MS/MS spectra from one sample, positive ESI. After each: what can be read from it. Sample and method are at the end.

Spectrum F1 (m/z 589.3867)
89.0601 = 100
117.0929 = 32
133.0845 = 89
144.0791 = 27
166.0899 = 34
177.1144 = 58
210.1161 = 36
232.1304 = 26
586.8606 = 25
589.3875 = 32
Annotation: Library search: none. Formula: undetermined. By mass alone: 89.0601 C4H9O2+. It comes off at 6.0 min.

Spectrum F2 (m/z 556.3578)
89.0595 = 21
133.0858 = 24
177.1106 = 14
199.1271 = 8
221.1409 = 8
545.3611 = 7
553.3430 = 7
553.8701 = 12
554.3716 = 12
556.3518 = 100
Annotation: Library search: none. Formula: undetermined. By mass alone: 89.0595 C4H9O2+. It comes off at 6.0 min.

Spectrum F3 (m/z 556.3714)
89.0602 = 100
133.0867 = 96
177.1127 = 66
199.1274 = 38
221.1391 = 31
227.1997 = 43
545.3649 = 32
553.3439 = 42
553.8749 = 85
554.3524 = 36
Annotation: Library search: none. Formula: undetermined. By mass alone: 89.0602 C4H9O2+. It comes off at 6.0 min.

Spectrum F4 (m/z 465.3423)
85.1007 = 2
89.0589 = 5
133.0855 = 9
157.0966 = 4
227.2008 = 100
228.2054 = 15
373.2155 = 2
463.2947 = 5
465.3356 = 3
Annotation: Best ion formula, uncertain: C24H49O8+. This scan alone may not settle the call. It comes off at 6.1 min.
Peak formulas, by exact mass: 89.0589 = C4H9O2+; 227.2008 = C14H27O2+
Structure candidates for C24H48O8 [M+H]+, most likely first: CCCCCCCCCCCC(=O)OCCOCCOCCOCCOCCOCCO, p=24%; C=C(COCCOCCOCCOCCOCCO)OCOCCCCCCCCCC, p=3%; something else, p=73%

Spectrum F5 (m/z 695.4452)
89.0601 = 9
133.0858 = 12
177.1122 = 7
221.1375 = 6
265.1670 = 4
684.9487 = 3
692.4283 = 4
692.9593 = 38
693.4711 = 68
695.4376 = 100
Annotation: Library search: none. Formula: undetermined. By mass alone: 89.0601 C4H9O2+. It comes off at 6.2 min.

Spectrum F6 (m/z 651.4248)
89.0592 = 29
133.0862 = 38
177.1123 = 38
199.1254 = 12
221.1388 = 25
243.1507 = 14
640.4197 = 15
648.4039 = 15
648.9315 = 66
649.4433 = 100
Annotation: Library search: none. Formula: undetermined. It comes off at 6.2 min.

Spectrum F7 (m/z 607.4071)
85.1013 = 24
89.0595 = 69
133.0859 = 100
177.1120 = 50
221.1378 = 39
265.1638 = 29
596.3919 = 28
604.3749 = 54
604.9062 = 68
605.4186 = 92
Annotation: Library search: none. Formula: undetermined. By mass alone: 89.0595 C4H9O2+, 85.1013 C6H13+. It comes off at 6.2 min.

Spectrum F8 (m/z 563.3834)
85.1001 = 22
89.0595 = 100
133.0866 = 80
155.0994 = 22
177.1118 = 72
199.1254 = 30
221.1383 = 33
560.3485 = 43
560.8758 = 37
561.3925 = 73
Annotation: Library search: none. Formula: undetermined. By mass alone: 89.0595 C4H9O2+. It comes off at 6.3 min.

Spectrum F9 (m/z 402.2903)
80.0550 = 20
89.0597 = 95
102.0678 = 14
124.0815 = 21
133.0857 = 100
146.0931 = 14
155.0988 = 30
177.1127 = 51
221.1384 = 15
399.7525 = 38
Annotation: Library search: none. Formula: undetermined. By mass alone: 89.0597 C4H9O2+. It comes off at 6.4 min.

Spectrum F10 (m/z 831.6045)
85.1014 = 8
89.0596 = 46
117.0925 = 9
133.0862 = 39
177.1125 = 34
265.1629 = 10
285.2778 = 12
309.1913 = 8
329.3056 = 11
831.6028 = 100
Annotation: Best ion formula, uncertain: C42H87O15+. It comes off at 7.0 min.
Peak formulas, by exact mass: 85.1014 = C6H13+; 89.0596 = C4H9O2+; 309.1913 = C14H29O7+; 329.3056 = C20H41O3+; 831.6028 = C42H87O15+ (precursor)
Structure candidates for C42H86O15 [M+H]+, most likely first: CCCCCCCCCCCCCCOCCOCCOCCOCCOCCOCCOCCOCCOCCOCCOCCOCCOCCOCCO, p=38%; something else, p=62%

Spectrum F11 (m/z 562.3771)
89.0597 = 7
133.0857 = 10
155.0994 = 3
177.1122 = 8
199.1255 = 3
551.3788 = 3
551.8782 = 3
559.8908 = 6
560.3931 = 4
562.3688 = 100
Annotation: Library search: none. Formula: undetermined. By mass alone: 89.0597 C4H9O2+. It comes off at 7.5 min.

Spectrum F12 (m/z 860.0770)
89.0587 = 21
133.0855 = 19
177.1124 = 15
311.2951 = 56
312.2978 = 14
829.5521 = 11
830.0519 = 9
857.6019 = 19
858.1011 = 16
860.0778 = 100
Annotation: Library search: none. Formula: undetermined. It comes off at 7.8 min.

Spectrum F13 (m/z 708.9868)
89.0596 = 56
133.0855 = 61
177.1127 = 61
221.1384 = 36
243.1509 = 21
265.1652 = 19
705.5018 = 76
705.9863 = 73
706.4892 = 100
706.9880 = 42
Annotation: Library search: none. Formula: undetermined. By mass alone: 89.0596 C4H9O2+. It comes off at 7.9 min.

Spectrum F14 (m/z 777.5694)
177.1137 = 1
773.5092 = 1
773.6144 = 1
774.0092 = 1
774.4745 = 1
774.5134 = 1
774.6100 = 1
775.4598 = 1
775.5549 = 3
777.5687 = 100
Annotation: Best ion formula, uncertain: C40H82NaO12+. Another ion of the same compound would help confirm this. It comes off at 8.3 min.

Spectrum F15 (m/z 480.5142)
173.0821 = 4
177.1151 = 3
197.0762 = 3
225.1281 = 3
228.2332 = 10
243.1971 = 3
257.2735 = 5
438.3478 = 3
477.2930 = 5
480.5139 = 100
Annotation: Best ion formula, uncertain: C32H66NO+. It comes off at 8.9 min.

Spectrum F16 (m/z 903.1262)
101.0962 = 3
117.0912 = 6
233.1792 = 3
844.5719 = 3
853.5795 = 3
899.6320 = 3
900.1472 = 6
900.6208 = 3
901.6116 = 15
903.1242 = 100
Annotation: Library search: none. Formula: undetermined. By mass alone: 117.0912 C6H13O2+, 101.0962 C6H13O+. It comes off at 9.0 min.

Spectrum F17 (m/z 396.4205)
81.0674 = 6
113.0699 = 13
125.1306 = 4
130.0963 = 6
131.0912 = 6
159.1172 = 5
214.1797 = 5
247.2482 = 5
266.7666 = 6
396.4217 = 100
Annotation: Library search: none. Formula: undetermined. By mass alone: 159.1172 C12H15+. It comes off at 9.3 min.

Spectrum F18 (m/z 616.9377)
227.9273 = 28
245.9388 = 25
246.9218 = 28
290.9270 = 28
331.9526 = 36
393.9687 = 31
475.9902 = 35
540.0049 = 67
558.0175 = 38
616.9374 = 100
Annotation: Likely inorganic or metal-containing ion. It comes off at 9.7 min.

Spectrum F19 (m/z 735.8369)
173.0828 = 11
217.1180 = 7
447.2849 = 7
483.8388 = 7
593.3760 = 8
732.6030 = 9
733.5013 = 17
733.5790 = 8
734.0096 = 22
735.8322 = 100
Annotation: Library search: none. Formula: undetermined. By mass alone: 173.0828 C9H9N4+. It comes off at 9.8 min.
